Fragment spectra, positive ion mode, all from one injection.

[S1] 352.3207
abundant, over 50%: m/z 335.295 [C22H39O2+],352.320 [C22H42NO2+ precursor]
low abundance, up to 15%: m/z 67.057,69.073,81.072,95.086 [C7H11+],109.100 [C8H13+],123.117 [C9H15+],135.124,147.119,153.103,181.155,279.232 [C18H31O2+],289.305,317.285 [C22H37O+],334.280
What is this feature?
Ion formula C22H42NO2+; adduct and structure open. This scan alone may not settle the call. (p = 0.98). RT 1.9 min.

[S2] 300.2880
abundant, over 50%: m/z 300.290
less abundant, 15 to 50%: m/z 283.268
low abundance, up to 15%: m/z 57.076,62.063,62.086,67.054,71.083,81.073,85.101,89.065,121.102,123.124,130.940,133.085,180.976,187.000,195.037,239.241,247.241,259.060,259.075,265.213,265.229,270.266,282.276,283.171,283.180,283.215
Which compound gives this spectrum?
Ion formula C18H38NO2+; adduct and structure open. This scan alone may not settle the call. RT 2.4 min.

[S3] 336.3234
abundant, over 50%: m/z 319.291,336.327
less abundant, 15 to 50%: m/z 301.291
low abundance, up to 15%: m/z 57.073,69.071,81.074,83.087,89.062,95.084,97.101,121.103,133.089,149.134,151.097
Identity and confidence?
Ion formula probably C22H42NO+. Some main peaks are unassigned, so the spectrum may be mixed. RT 2.0 min.

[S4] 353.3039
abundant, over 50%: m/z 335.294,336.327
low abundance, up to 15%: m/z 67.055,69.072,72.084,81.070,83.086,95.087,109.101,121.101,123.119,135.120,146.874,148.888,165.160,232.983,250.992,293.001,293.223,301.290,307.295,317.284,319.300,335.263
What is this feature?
Mass differences fit H2O to 335.294, 2 H2O to 317.284. Fragments with one fitting formula: 81.070 C6H9+. RT 1.9 min.

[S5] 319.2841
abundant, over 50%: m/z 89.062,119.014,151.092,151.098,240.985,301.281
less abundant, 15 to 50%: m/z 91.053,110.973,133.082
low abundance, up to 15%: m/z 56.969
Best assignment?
Ion formula probably C18H39O4+. RT 1.9 min.

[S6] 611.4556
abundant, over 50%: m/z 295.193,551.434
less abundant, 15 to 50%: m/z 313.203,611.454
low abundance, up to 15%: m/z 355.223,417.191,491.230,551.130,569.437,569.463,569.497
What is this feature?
Ranked ion formulas (unconfirmed): C41H59N2O2+, score 0.11. RT 2.3 min.

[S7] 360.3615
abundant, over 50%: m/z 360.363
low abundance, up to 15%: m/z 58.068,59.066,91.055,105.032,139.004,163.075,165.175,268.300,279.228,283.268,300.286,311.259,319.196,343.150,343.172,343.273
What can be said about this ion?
Cetalkonium, CCCCCCCCCCCCCCCC[N+](C)(C)Cc1ccccc1 or a close isomer (C25H46N, [M]+). RT 2.0 min.

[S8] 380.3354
abundant, over 50%: m/z 363.310 [C20H43O5+]
less abundant, 15 to 50%: m/z 251.045,380.337 [C20H46NO5+ precursor]
low abundance, up to 15%: m/z 57.074,71.088,89.061,133.086,177.112,195.123 [C8H19O5+],320.194,338.208,363.172
Identity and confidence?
[M+NH4]+ of C20H42O5; probably 3,6,9,12-Tetraoxatetracosan-1-ol, CCCCCCCCCCCCOCCOCCOCCOCCO or a near isomer. Likely class: Organooxygen compounds. (p = 0.76). RT 1.9 min.
Candidates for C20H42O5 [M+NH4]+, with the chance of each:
- 3,6,9,12-Tetraoxatetracosan-1-ol, CCCCCCCCCCCCOCCOCCOCCOCCO: 0.76
- 2-[2-[2-[2-(3-methylundecoxy)ethoxy]ethoxy]ethoxy]ethanol, CCCCCCCCC(C)CCOCCOCCOCCOCCO: 0.03
- other: 0.21

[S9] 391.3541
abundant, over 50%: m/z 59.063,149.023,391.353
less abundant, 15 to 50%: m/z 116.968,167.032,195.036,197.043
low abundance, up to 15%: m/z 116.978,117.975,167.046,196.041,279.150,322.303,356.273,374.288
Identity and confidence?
Ion formula probably C21H47N2O4+. This ion alone may not settle the call. RT 1.9 min.

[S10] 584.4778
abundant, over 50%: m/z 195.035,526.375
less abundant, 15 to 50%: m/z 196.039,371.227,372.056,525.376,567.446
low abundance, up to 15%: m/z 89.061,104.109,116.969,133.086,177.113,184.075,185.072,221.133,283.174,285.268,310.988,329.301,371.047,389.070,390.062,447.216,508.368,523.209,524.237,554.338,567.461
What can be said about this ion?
Fragments with one fitting formula: 133.086 C6H13O3+, 89.061 C4H9O2+. RT 2.4 min.

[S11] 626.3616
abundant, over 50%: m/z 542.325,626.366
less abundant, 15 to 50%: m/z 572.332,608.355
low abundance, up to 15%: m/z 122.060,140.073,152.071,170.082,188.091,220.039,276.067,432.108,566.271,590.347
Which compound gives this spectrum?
Mass differences fit H2O to 608.355, 3 H2O to 572.332. RT 1.9 min.

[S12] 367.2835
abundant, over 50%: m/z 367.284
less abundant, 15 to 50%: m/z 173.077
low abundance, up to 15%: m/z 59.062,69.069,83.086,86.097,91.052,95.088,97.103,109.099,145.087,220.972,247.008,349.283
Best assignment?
Fragments with one fitting formula: 145.087 C7H13O3+, 86.097 C5H12N+, 83.086 C6H11+. RT 1.9 min.

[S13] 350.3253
abundant, over 50%: m/z 333.302 [C19H41O4+]
less abundant, 15 to 50%: m/z 151.097 [C6H15O4+],350.328 [C19H44NO4+ precursor]
low abundance, up to 15%: m/z 57.072,71.088,85.102 [C6H13+],89.062,133.086
What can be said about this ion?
Tentatively 2-[2-(2-tridecoxyethoxy)ethoxy]ethanol, CCCCCCCCCCCCCOCCOCCOCCO or a related isomer (C19H40O4, [M+NH4]+). (p = 0.51). RT 1.9 min.
Candidates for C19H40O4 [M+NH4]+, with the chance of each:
- 2-[2-(2-tridecoxyethoxy)ethoxy]ethanol, CCCCCCCCCCCCCOCCOCCOCCO: 0.35
- 2-[2-[2-(11-methyldodecoxy)ethoxy]ethoxy]ethanol, CC(C)CCCCCCCCCCOCCOCCOCCO: 0.05
- other: 0.60

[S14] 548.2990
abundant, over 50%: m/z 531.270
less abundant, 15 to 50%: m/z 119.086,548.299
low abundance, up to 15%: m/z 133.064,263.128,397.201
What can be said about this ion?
Ranked ion formulas (unconfirmed): C31H41F3NO4+, score 0.14. Fragments with one fitting formula: 119.086 C9H11+. RT 2.2 min.

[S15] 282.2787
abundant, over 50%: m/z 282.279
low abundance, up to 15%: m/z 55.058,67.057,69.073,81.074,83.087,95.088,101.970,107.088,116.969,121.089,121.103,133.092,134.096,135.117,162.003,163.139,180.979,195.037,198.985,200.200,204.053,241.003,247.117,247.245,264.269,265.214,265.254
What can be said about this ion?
Ion formula probably C18H36NO+. RT 2.3 min.

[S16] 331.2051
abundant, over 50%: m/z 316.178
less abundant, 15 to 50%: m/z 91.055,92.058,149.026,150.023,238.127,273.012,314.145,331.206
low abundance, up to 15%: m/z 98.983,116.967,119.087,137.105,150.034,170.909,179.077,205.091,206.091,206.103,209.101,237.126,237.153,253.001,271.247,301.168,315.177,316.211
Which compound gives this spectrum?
Ion formula C24H27O+; adduct and structure open. This ion alone may not settle the call. Some main peaks are unassigned, so the spectrum may be mixed. RT 2.1 min.

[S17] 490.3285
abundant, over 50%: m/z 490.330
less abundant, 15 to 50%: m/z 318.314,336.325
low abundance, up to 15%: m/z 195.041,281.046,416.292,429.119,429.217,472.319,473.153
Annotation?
Ranked ion formulas (unconfirmed): C25H49NO6P+, score 0.82. The first would be C25H48NO6P as [M+H]+. Under C25H49NO6P+: assigned ions: 472.319 C25H47NO5P+, 416.292 C22H43NO4P+, 336.325 C22H42NO+, 318.314 C22H40N+, 195.041 C6H12O5P+. Mass differences fit H2O to 472.319. RT 2.4 min.

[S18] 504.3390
abundant, over 50%: m/z 445.269 [C21H43NaO6P+],504.344 [C24H52NNaO6P+ precursor]
less abundant, 15 to 50%: m/z 461.253
low abundance, up to 15%: m/z 104.105,384.239
Identity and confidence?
A weak lead: LPC O-16:0, C24H52NO6P, [M+Na]+. This ion alone may not settle the call. (p = 0.62). RT 2.0 min.

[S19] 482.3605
abundant, over 50%: m/z 482.360 [C24H53NO6P+ precursor]
less abundant, 15 to 50%: m/z 341.296
low abundance, up to 15%: m/z 83.092,86.099,104.108 [C5H14NO+],125.001,133.085,184.074 [C5H15NO4P+],283.173,308.296,310.305,339.289 [C21H39O3+],340.293,421.263,462.300,464.305,465.374,480.823
Identity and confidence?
A weak lead: LPC O-16:0, C24H52NO6P, [M+H]+. (p = 0.68). RT 1.9 min.

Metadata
Organism or sample type: Mus musculus
Run details: genotype: db/m control; method: positive ion mode; material: Sciatic Nerve; health: control
Dataset: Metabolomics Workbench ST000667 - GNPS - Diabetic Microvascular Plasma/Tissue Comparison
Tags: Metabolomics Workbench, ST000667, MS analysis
